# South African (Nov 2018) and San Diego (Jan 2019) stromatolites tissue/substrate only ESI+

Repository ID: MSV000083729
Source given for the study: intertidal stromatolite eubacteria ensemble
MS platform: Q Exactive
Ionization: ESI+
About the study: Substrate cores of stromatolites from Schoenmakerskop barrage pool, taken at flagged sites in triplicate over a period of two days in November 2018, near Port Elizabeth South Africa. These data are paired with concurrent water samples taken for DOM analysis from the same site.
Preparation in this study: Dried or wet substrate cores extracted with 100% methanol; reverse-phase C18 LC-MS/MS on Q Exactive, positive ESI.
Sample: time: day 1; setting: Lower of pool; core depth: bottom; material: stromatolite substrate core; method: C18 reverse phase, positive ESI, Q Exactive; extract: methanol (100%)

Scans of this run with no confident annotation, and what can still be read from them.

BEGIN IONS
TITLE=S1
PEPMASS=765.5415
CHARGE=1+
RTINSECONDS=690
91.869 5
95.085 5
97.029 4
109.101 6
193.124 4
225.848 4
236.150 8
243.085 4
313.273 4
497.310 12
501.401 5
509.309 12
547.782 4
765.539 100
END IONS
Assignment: Best ion formula, uncertain: C42H79NaO8P+.

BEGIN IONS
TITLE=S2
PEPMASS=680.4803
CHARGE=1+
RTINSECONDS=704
327.078 14 C18H16O4P+
383.141 39 C22H24O4P+
439.145 3
439.203 62 C26H32O4P+
495.265 100 C30H40O4P+
515.795 2
551.328 55 C34H48O4P+
607.391 46 C38H56O4P+
663.453 31 C42H64O4P+
END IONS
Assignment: Likely Tris(2,4-di-tert-butylphenyl)phosphate, CC(C)(C)c1ccc(OP(=O)(Oc2ccc(C(C)(C)C)cc2C(C)(C)C)Oc2ccc(C(C)(C)C)cc2C(C)(C)C)c(C(C)(C)C)c1 (C42H63O4P, [M+NH4]+).
Candidates for C42H63O4P [M+NH4]+, with the chance of each: 0.84 Tris(2,4-di-tert-butylphenyl)phosphate, CC(C)(C)c1ccc(OP(=O)(Oc2ccc(C(C)(C)C)cc2C(C)(C)C)Oc2ccc(C(C)(C)C)cc2C(C)(C)C)c(C(C)(C)C)c1; 0.16 other

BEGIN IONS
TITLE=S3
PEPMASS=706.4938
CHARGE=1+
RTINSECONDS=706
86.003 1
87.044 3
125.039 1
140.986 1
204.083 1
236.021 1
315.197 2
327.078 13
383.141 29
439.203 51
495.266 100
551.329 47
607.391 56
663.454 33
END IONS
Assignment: Formula candidates: C37H74NO7P2+ 0.48. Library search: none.

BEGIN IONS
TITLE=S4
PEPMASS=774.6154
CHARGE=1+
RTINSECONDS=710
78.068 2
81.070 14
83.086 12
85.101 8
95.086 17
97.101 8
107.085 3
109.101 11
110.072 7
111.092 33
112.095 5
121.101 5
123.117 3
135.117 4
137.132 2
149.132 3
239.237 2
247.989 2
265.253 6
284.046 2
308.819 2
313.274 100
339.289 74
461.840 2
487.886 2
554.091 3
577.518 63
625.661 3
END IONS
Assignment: Low-mass fragments fit 121.101 C9H13+, 111.092 C6H11N2+, 109.101 C8H13+, 97.101 C7H13+, 95.086 C7H11+, 85.101 C6H13+, 83.086 C6H11+, 81.070 C6H9+. No formula scored well. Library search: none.

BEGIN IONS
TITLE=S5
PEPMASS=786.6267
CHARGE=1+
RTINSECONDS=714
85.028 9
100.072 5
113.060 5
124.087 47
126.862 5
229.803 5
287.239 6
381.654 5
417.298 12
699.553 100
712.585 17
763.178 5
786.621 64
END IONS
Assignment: Low-mass fragments fit 124.087 C6H10N3+, 85.028 C4H5O2+. No formula scored well. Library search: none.

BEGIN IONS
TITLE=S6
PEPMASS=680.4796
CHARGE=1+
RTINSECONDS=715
77.971 3
78.993 3
165.960 4
315.928 5
327.078 11 C18H16O4P+
383.141 24 C22H24O4P+
410.253 4
439.203 56 C26H32O4P+
495.266 100 C30H40O4P+
551.328 56 C34H48O4P+
607.390 51 C38H56O4P+
607.478 5
663.457 24 C42H64O4P+
END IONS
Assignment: Likely Tris(2,4-di-tert-butylphenyl)phosphate, CC(C)(C)c1ccc(OP(=O)(Oc2ccc(C(C)(C)C)cc2C(C)(C)C)Oc2ccc(C(C)(C)C)cc2C(C)(C)C)c(C(C)(C)C)c1 (C42H63O4P, [M+NH4]+). Likely class: Organic phosphoric acids and derivatives.
Candidates for C42H63O4P [M+NH4]+, with the chance of each: 0.83 Tris(2,4-di-tert-butylphenyl)phosphate, CC(C)(C)c1ccc(OP(=O)(Oc2ccc(C(C)(C)C)cc2C(C)(C)C)Oc2ccc(C(C)(C)C)cc2C(C)(C)C)c(C(C)(C)C)c1; 0.17 other

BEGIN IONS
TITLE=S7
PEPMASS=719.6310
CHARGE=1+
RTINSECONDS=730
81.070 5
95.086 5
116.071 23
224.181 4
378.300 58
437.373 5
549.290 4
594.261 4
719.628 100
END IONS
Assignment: Low-mass fragments fit 116.071 C5H10NO2+, 95.086 C7H11+, 81.070 C6H9+. Formula candidates: C44H83N2O5+ 0.49. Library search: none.

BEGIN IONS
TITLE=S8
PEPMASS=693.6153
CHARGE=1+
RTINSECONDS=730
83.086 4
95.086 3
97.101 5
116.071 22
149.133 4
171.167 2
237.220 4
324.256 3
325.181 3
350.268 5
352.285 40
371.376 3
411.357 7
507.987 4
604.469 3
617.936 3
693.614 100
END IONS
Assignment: Low-mass fragments fit 149.133 C11H17+, 116.071 C5H10NO2+, 97.101 C7H13+, 95.086 C7H11+, 83.086 C6H11+. Formula candidates: C42H81N2O5+ 0.36. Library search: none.

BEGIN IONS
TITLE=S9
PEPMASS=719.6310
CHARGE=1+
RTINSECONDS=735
81.070 7 C6H9+
83.086 4 C6H11+
91.870 3
95.086 8 C7H11+
109.101 4 C8H13+
116.071 19 C5H10NO2+
270.195 4
289.954 3
332.296 4 C22H38NO+
334.310 3 C22H40NO+
378.300 54 C23H40NO3+
437.369 6
444.734 4
560.523 3 C33H70NO5+
689.565 4
719.630 100 C44H83N2O5+ precursor
END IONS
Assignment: Best ion formula, uncertain: C44H83N2O5+.

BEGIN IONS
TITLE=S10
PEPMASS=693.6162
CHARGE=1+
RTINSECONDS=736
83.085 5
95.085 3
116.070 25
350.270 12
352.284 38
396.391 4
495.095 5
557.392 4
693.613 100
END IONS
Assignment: Low-mass fragments fit 116.070 C5H10NO2+, 95.085 C7H11+, 83.085 C6H11+. Formula candidates: C42H81N2O5+ 0.24. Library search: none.

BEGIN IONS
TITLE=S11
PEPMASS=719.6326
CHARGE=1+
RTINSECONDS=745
81.070 4 C6H9+
95.086 11 C7H11+
97.102 4 C7H13+
106.906 3
116.071 22 C5H10NO2+
118.054 3
378.301 55 C23H40NO3+
437.374 6 C26H49N2O3+
483.511 4
719.632 100 C44H83N2O5+ precursor
END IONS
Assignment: Best ion formula, uncertain: C44H83N2O5+.

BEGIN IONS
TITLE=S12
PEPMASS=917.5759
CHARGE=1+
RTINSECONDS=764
96.934 3
135.175 3
479.246 7
523.234 3
537.250 6 C32H33N4O4+
551.265 100 C33H35N4O4+
552.273 14
562.055 3
579.254 4
607.253 5 C35H35N4O6+
639.276 15
647.476 3
830.572 6
917.576 10 C56H77N4O7+ precursor
END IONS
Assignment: Best ion formula, uncertain: C56H77N4O7+.
Candidates for C56H76N4O7 [M+H]+, with the chance of each: 0.17 C=Cc1c(C)c2cc3nc(c4c5nc(cc6[nH]c(cc1[nH]2)c(C)c6CC)C(C)=C5C(=O)OC4(OC)C(=O)OC)C(CCC(=O)OCC=C(C)CCCC(C)CCCC(C)CCCC(C)C)C3C; 0.06 C=Cc1c2[nH]c(c1C)C=C1N=C(C(=C(O)C(=O)OC)C3=NC(=CC4=NC(=C2)C(C)=C4CC)C(C)=C3C(=O)OC)C(CCC(=O)OCC=C(C)CCCC(C)CCCC(C)CCCC(C)C)C1C; 0.77 other

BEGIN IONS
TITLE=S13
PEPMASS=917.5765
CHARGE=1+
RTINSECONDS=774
91.042 3
91.869 3
238.752 3
268.153 2
311.833 3
417.385 3
465.228 4
479.241 4
547.236 5 C33H31N4O4+
551.265 100 C33H35N4O4+
552.275 22 C35H38NO5+
575.143 3
579.256 5
607.250 3
626.356 3
639.280 21 C36H39N4O7+
726.836 3
762.321 3
845.774 4
917.572 10 C56H77N4O7+ precursor
END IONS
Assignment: Best ion formula, uncertain: C56H77N4O7+.
Candidates for C56H76N4O7 [M+H]+, with the chance of each: 0.17 C=Cc1c(C)c2cc3nc(c4c5nc(cc6[nH]c(cc1[nH]2)c(C)c6CC)C(C)=C5C(=O)OC4(OC)C(=O)OC)C(CCC(=O)OCC=C(C)CCCC(C)CCCC(C)CCCC(C)C)C3C; 0.06 C=Cc1c2[nH]c(c1C)C=C1N=C(C(=C(O)C(=O)OC)C3=NC(=CC4=NC(=C2)C(C)=C4CC)C(C)=C3C(=O)OC)C(CCC(=O)OCC=C(C)CCCC(C)CCCC(C)CCCC(C)C)C1C; 0.77 other

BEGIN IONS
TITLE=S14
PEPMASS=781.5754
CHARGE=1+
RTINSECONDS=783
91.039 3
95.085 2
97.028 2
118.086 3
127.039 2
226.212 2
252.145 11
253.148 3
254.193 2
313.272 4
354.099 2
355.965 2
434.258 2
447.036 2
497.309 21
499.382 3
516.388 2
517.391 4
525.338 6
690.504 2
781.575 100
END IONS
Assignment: Low-mass fragments fit 118.086 C5H12NO2+, 95.085 C7H11+, 91.039 C3H7O3+. No formula scored well. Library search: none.

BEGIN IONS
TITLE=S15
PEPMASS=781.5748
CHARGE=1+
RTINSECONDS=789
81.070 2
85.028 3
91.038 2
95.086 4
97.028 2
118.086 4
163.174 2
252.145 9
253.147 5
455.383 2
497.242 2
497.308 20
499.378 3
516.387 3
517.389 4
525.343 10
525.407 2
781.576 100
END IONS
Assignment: Low-mass fragments fit 118.086 C5H12NO2+, 95.086 C7H11+, 91.038 C3H7O3+, 85.028 C4H5O2+, 81.070 C6H9+. No formula scored well. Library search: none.
